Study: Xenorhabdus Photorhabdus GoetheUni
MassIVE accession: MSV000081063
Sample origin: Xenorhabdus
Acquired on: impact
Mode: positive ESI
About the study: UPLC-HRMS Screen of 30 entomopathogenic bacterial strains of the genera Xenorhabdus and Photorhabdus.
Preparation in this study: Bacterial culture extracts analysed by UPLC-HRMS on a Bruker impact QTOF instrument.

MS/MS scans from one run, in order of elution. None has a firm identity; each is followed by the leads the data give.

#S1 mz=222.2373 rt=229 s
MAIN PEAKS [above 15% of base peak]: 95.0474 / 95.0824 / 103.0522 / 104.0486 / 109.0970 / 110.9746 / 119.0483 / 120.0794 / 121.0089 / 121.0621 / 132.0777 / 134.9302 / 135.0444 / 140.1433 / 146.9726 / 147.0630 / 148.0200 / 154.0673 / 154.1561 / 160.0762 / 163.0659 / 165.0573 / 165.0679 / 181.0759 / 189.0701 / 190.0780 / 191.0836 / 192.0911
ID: Unknown.

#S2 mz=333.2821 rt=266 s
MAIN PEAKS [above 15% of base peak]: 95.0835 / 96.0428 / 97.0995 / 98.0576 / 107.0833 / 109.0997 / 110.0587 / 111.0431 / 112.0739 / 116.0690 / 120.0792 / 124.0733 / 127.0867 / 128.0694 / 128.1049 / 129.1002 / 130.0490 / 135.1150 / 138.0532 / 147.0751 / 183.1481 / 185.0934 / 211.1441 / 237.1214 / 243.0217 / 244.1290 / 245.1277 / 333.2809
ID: Low-mass fragments fit 116.0690 C5H10NO2+, 97.0995 C7H13+.

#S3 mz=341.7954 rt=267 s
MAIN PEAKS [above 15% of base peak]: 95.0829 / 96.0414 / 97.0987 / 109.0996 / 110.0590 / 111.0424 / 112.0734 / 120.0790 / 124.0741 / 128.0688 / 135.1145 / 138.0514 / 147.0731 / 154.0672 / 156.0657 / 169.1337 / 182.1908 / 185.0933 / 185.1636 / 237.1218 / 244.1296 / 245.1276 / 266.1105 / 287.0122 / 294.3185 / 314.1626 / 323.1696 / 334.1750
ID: Low-mass fragments fit 97.0987 C7H13+.

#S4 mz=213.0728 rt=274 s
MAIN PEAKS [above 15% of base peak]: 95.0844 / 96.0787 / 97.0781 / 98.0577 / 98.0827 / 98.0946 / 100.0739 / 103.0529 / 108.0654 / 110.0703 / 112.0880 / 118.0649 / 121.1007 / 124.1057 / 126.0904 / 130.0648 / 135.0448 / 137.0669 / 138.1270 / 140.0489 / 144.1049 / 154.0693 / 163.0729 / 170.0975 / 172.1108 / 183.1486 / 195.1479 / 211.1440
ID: Not annotated.

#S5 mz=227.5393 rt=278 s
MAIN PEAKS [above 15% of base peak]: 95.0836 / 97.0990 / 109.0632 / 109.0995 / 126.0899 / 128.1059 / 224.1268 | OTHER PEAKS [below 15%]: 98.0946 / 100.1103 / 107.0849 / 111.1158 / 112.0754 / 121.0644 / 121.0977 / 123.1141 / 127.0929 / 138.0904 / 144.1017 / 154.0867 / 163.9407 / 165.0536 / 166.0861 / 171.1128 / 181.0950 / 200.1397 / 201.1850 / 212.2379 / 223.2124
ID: Unassigned.

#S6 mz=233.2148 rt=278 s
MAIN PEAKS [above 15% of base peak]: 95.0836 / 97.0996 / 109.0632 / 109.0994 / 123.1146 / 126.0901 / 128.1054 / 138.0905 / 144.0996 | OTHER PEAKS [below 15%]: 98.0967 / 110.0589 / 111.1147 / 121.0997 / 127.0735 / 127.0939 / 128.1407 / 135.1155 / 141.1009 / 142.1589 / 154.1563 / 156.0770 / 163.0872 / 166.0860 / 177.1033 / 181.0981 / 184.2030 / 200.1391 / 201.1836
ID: Unknown.

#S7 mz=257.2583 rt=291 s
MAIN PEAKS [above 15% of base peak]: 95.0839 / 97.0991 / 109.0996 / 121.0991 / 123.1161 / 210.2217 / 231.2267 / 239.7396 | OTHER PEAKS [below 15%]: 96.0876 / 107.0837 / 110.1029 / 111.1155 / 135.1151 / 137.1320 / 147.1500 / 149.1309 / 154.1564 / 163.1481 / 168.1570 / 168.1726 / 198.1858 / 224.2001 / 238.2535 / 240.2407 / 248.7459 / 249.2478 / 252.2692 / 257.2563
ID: Low-mass fragments fit 154.1564 C10H20N+, 111.1155 C8H15+, 97.0991 C7H13+.

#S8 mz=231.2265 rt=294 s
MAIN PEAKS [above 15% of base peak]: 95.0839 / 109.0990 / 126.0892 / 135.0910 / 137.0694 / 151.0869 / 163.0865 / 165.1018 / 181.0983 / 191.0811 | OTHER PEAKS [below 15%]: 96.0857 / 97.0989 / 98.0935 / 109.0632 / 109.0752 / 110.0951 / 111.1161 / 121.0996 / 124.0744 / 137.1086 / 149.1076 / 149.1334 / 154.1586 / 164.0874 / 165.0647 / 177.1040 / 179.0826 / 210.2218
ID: Unassigned.

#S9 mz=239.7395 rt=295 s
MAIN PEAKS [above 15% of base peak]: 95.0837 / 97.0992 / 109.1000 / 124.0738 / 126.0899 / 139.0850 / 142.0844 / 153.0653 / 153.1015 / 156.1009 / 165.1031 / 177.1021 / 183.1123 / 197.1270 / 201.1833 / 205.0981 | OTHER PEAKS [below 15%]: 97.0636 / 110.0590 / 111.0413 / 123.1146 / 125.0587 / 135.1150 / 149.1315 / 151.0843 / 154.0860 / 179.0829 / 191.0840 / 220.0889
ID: Unassigned.

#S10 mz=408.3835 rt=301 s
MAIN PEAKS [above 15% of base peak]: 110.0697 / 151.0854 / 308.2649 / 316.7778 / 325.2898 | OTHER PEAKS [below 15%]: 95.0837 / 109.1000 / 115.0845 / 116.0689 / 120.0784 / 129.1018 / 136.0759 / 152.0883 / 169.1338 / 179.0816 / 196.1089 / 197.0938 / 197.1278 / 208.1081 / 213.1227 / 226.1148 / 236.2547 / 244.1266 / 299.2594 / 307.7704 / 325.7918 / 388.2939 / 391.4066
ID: Low-mass fragments fit 169.1338 C9H17N2O+, 116.0689 C5H10NO2+, 115.0845 C5H11N2O+.

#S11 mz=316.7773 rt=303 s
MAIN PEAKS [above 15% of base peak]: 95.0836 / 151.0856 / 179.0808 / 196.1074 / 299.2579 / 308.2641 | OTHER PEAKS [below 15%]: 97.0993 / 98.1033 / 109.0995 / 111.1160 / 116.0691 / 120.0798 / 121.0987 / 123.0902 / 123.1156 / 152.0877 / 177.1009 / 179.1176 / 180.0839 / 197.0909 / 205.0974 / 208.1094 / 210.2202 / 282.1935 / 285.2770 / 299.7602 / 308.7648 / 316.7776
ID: Low-mass fragments fit 116.0691 C5H10NO2+, 97.0993 C7H13+.

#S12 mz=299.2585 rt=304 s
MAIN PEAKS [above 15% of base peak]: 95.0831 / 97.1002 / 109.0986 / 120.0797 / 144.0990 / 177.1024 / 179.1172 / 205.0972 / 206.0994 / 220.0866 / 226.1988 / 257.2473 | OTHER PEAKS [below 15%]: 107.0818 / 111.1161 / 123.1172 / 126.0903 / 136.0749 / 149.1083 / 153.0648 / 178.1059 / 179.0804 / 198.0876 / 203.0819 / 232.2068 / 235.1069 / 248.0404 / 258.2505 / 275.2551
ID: Losses from the precursor: C2H2O to 257.2473. Low-mass fragments fit 123.1172 C9H15+, 111.1161 C8H15+, 97.1002 C7H13+.

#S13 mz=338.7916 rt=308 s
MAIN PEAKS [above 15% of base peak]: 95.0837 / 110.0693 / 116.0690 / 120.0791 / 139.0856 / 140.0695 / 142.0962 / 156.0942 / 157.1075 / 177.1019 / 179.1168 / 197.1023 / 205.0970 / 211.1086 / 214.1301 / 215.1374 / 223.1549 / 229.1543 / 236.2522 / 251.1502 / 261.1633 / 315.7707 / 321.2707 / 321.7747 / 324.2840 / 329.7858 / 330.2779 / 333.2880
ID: Low-mass fragments fit 116.0690 C5H10NO2+.

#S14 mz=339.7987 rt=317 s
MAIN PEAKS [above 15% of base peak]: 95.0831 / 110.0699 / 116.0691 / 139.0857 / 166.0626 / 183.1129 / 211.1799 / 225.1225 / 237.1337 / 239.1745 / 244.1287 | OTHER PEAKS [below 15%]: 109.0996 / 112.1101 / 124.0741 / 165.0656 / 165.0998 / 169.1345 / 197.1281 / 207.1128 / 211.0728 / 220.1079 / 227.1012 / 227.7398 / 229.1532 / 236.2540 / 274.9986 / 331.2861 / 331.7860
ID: Low-mass fragments fit 116.0691 C5H10NO2+, 112.1101 C7H14N+.

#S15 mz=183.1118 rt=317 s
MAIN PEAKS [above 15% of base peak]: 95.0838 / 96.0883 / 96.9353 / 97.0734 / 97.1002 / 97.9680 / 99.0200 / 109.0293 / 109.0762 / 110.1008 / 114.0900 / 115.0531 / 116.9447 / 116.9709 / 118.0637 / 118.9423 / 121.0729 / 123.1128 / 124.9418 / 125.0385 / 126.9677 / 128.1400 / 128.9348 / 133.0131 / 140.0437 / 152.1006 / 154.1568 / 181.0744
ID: Low-mass fragments fit 109.0762 C6H9N2+, 97.1002 C7H13+.

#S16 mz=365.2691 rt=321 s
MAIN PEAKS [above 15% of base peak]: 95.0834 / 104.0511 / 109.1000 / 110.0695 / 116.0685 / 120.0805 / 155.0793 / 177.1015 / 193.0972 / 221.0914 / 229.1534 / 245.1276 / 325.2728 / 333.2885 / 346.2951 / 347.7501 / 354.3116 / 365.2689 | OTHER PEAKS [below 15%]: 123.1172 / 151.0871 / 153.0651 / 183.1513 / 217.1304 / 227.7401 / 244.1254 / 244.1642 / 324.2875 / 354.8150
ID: Low-mass fragments fit 123.1172 C9H15+, 116.0685 C5H10NO2+.

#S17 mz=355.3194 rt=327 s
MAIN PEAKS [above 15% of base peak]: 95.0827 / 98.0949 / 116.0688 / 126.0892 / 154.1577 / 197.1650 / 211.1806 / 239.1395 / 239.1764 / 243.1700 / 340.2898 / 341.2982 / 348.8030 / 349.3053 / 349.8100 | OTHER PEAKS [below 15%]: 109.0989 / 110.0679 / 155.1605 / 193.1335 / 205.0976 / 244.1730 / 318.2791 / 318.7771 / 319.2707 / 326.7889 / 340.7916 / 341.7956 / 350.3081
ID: Low-mass fragments fit 154.1577 C10H20N+, 116.0688 C5H10NO2+, 98.0949 C6H12N+.

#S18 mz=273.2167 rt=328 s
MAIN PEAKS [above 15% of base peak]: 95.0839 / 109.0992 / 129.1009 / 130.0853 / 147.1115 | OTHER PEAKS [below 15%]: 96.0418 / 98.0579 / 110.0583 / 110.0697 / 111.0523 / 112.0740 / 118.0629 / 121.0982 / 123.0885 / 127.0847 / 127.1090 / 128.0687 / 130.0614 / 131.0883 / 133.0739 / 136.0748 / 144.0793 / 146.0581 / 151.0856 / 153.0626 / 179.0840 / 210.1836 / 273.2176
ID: [M+H]+ of C14H28N2O3; best candidate, uncertain: Lys-C8:0, CCCCCCCC(=O)NC(CCCCN)C(=O)O. Likely class: Carboxylic acids and derivatives. (p = 0.55).
Annotated peaks: m/z 273.2176 precursor | m/z 210.1836 C13H24NO+ | m/z 147.1115 C6H15N2O2+ | m/z 144.0793 C10H10N+ | m/z 136.0748 C8H10NO+ | m/z 133.0739 C8H9N2+ | m/z 130.0853 C6H12NO2+ | m/z 129.1009 C6H13N2O+ | m/z 128.0687 C6H10NO2+ | m/z 127.1090 C8H15O+ | m/z 127.0847 C6H11N2O+ | m/z 121.0982 C9H13+ | m/z 118.0629 C8H8N+ | m/z 112.0740 C6H10NO+ | m/z 110.0583 C6H8NO+ | m/z 109.0992 C8H13+ | m/z 98.0579 C5H8NO+ | m/z 96.0418 C5H6NO+ | m/z 95.0839 C7H11+
Ranked candidates for C14H28N2O3 [M+H]+: Lys-C8:0, CCCCCCCC(=O)NC(CCCCN)C(=O)O: 55% | not listed: 45%

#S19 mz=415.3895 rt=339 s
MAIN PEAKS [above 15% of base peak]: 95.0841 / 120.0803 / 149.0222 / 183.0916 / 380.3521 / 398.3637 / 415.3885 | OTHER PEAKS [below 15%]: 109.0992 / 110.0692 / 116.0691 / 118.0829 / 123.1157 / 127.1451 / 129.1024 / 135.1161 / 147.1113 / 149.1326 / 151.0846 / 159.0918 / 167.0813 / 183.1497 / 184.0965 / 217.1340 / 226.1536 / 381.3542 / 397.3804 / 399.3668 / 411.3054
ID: Losses from the precursor: NH3 to 398.3637, H2O + NH3 to 380.3521. Low-mass fragments fit 149.1326 C11H17+, 135.1161 C10H15+, 127.1451 C9H19+, 116.0691 C5H10NO2+.
